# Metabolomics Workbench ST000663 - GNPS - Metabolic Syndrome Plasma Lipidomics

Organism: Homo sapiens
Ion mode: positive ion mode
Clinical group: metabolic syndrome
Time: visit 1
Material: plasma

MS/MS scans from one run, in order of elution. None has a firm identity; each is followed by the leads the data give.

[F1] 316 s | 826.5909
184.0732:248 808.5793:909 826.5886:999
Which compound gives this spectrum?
C46H85NO9P+; most likely C46H84NO9P as [M+H]+. No structure assigned. Class: Glycerophospholipids.
Peaks: 184.0732: C5H15NO4P+; 808.5793: C46H83NO8P+; 826.5886: C46H85NO9P+ precursor

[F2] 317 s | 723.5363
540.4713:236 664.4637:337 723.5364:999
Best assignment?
A weak lead: SM 34:2;O2, C39H77N2O6P, [M+Na]+.
Peaks: 664.4637: C36H68NNaO6P+; 723.5364: C39H77N2NaO6P+ precursor

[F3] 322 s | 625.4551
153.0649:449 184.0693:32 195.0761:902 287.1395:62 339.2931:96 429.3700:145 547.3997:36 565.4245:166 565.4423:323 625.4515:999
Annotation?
Ion formula probably C34H67NaO6P+. Another ion of the same compound would help confirm this.

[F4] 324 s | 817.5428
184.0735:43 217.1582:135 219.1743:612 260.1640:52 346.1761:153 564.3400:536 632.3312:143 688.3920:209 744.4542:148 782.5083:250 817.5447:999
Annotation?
C48H73N4O7+; most likely C48H69N3O7 as [M+NH4]+. No structure assigned. Class: Benzene and substituted derivatives.
Peaks: 217.1582: C15H21O+; 219.1743: C15H23O+; 260.1640: C16H22NO2+; 346.1761: C18H24N3O4+; 564.3400: C33H46N3O5+; 632.3312: C36H46N3O7+; 688.3920: C40H54N3O7+; 744.4542: C44H62N3O7+; 782.5083: C48H68N3O6+; 817.5447: C48H73N4O7+ precursor
Possible structures for C48H69N3O7 [M+NH4]+ (probability): 12% CC(C)(C)c1cc(Cn2c(=O)n(Cc3cc(C(C)(C)C)c(O)c(C(C)(C)C)c3)c(=O)n(C(O)c3cc(C(C)(C)C)c(O)c(C(C)(C)C)c3)c2=O)cc(C(C)(C)C)c1O (in silico); 4% CC(C)(C)c1cc(Cn2c(=O)n(Cc3cc(C(C)(C)C)c(O)c(C(C)(C)C)c3)c(=O)n(Cc3cc(C(C)(C)C)c(O)c(C(C)(C)CO)c3)c2=O)cc(C(C)(C)C)c1O (in silico); 84% other

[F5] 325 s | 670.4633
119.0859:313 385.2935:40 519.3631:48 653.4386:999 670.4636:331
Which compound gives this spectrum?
C40H64NO7+; most likely C40H60O7 as [M+NH4]+. No structure assigned.
Peaks: 119.0859: C9H11+; 519.3631: C31H51O6+; 653.4386: C40H61O7+; 670.4636: C40H64NO7+ precursor
Possible structures for C40H60O7 [M+NH4]+ (probability): 30% CCCCCCCCCCCCCCCCCC(=O)OCC(O)C1OC(c2ccc(C)cc2)OC2COC(c3ccc(C)cc3)OC21; 3% CCCCCCCCCCCCCCCCCC(=O)OCC(O)C1OC(c2ccc(C)c(C)c2)OC2COC(c3ccccc3)OC21 (in silico); 3% CCCCCCCCCCCCCCCC(=O)OCC(O)C1OC(c2ccc(CC)cc2)OC2COC(c3ccc(CC)cc3)OC21 (in silico); 64% other

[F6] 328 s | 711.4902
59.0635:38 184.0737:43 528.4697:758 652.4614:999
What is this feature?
Ion formula probably C42H67N2O7+. Another ion of the same compound would help confirm this.

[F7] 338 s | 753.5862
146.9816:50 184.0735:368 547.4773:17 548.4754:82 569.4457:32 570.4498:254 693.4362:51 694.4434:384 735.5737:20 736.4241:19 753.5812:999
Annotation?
Ion formula probably C43H82N2O6P+.
Peaks: 184.0735: C5H15NO4P+; 569.4457: C32H62N2O4P+; 735.5737: C43H80N2O5P+; 753.5812: C43H82N2O6P+ precursor

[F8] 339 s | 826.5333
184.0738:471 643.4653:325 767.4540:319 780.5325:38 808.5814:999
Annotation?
The ion is C46H78NNaO8P+.

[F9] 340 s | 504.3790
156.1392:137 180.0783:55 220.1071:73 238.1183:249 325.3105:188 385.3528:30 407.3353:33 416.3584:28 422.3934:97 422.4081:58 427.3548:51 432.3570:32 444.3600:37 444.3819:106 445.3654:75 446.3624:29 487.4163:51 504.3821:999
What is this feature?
Losses from the precursor: C2H4O2 to 444.3600. By mass alone: 156.1392 C9H18NO+.

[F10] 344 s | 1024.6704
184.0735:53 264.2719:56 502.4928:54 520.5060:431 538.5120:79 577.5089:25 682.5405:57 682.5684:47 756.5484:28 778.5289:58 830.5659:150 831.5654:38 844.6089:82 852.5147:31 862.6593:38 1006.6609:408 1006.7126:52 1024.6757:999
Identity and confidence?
The ion is C52H98NO18+. Class: Sphingolipids.
Peaks: 184.0735: C9H12O4+•; 682.5405: C36H76NO10+; 756.5484: C38H78NO13+; 778.5289: C40H76NO13+; 830.5659: C44H80NO13+; 831.5654: C41H83O16+; 844.6089: C46H86NO12+; 862.6593: C47H92NO12+; 1006.6609: C52H96NO17+; 1024.6757: C52H98NO18+ precursor

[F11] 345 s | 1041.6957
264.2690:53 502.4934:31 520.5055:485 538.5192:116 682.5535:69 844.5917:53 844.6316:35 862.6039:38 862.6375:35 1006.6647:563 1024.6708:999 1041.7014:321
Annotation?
C52H101N2O18+; most likely C52H97NO18 as [M+NH4]+. No structure assigned. Class: Sphingolipids.
Peaks: 264.2690: C18H34N+; 1006.6647: C52H96NO17+; 1024.6708: C52H98NO18+; 1041.7014: C52H101N2O18+ precursor
Possible structures for C52H97NO18 [M+NH4]+ (probability): 30% CCCCCCCCCCCCCC=CC(O)C(COC1OC(CO)C(OC2OC(CO)C(OC3OC(CO)C(O)C(O)C3O)C(O)C2O)C(O)C1O)NC(=O)CCCCCCCCCCCCCCC; 9% iGb3Cer d18:0/16:1, CCCCCCCCCC=CCCCCC(=O)NC(COC1OC(CO)C(OC2OC(CO)C(O)C(OC3OC(CO)C(O)C(O)C3O)C2O)C(O)C1O)C(O)CCCCCCCCCCCCCCC; 6% CCCCCCCCCCCCCC=CC(O)C(COC1OC(COC2OC(COC3OC(CO)C(O)C(O)C3O)C(O)C(O)C2O)C(O)C(O)C1O)NC(=O)CCCCCCCCCCCCCCC; 3% CCCCCCCCCCC=CCCCCCCCCCCCC(=O)NC(COC1OC(CO)C(OC2OC(CO)C(OC3OC(CO)C(O)C(O)C3O)C(O)C2O)C(O)C1O)C(O)CCCCCCC; 52% other

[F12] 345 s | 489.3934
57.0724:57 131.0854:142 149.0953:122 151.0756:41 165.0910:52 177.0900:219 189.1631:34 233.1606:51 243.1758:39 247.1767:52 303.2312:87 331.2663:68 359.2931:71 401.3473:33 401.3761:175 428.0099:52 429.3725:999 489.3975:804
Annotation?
Tentative formulas, best first: C31H53O4+ (score 0.38, explains 71%). Losses from the precursor: C2H4O2 to 429.3725. By mass alone: 131.0854 C10H11+.

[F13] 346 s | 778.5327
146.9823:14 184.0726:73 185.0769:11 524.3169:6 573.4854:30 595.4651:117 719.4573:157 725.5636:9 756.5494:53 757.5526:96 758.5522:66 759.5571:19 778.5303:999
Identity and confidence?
Likely the lipid PC 34:3 (C42H78NO8P, [M+Na]+).
Peaks: 146.9823: C2H5NaO4P+; 719.4573: C39H69NaO8P+; 778.5303: C42H78NNaO8P+ precursor

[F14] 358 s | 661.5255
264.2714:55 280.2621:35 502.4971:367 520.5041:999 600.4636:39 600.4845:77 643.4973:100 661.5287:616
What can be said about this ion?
Likely the lipid PE-Cer 34:1;O2 (C36H73N2O6P, [M+H]+).
Peaks: 502.4971: C34H64NO+; 520.5041: C34H66NO2+; 661.5287: C36H74N2O6P+ precursor

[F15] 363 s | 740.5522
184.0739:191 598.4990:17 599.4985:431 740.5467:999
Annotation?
Tentative formulas, best first: C42H79NO7P+ (score 0.46, explains 93%).

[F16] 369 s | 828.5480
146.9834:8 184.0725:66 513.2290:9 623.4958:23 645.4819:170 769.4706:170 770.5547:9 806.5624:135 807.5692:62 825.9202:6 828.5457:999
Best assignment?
C46H80NNaO8P+; most likely C46H80NO8P as [M+Na]+. No structure assigned. Class: Glycerophospholipids.
Peaks: 146.9834: C4H4O4P+; 769.4706: C43H71NaO8P+; 828.5457: C46H80NNaO8P+ precursor

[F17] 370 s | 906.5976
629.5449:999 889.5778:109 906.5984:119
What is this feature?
A weak lead: PI 38:3, C47H85O13P, [M+NH4]+.
Peaks: 889.5778: C47H86O13P+; 906.5984: C47H89NO13P+ precursor

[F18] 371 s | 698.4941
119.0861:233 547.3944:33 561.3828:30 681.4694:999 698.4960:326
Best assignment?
Ion formula probably C42H68NO7+.
Peaks: 119.0861: C9H11+; 681.4694: C42H65O7+; 698.4960: C42H68NO7+ precursor
Possible structures for C42H64O7 [M+NH4]+ (probability): 14% CCCCCCCCCCCCCCCCCC(=O)OCC(O)C1OC(c2ccc(C)c(C)c2)OC2COC(c3ccc(C)c(C)c3)OC21; 86% other

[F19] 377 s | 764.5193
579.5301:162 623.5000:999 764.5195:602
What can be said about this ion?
Ion formula probably C43H75NO8P+.

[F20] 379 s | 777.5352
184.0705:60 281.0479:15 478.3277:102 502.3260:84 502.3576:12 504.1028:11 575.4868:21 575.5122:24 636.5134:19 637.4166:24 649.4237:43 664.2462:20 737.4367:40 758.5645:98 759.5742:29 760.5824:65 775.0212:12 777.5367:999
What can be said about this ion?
Ion formula probably C40H78N2O10P+. A better scan would help confirm this.
Peaks: 478.3277: C24H49NO6P+; 636.5134: C38H71NO4P+; 637.4166: C31H62N2O9P+; 649.4237: C37H62O7P+; 777.5367: C40H78N2O10P+ precursor

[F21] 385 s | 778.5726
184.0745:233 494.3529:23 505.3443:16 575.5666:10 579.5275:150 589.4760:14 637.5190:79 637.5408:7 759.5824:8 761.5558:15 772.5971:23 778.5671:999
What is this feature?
Ion formula probably C45H81NO7P+. A better scan would help confirm this.
Peaks: 184.0745: C12H10NO+; 505.3443: C30H50O4P+; 589.4760: C37H66O3P+; 778.5671: C45H81NO7P+ precursor

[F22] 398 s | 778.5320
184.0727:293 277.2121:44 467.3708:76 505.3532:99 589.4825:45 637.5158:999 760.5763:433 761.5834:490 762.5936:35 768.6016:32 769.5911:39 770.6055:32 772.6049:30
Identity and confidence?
The ion is C44H77NO8P+.

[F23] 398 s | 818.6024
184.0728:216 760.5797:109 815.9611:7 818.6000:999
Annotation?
C48H85NO7P+; most likely C48H84NO7P as [M+H]+. No structure assigned.
Peaks: 184.0728: C5H15NO4P+; 760.5797: C46H81O6P+•; 818.6000: C48H85NO7P+ precursor

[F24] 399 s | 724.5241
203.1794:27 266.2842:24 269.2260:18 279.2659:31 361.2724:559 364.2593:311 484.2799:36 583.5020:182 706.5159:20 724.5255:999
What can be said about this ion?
A weak lead: PE O-36:5, C41H74NO7P, [M+H]+.
Peaks: 203.1794: C15H23+; 266.2842: C18H36N+; 279.2659: C19H35O+; 361.2724: C23H37O3+; 364.2593: C18H39NO4P+; 484.2799: C25H43NO6P+; 724.5255: C41H75NO7P+ precursor

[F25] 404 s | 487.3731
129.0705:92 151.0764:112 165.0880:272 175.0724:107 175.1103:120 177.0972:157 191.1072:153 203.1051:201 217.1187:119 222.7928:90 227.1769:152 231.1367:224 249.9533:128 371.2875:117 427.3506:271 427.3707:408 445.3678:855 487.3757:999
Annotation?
Ion formula probably C31H51O4+. A better scan would help confirm this.
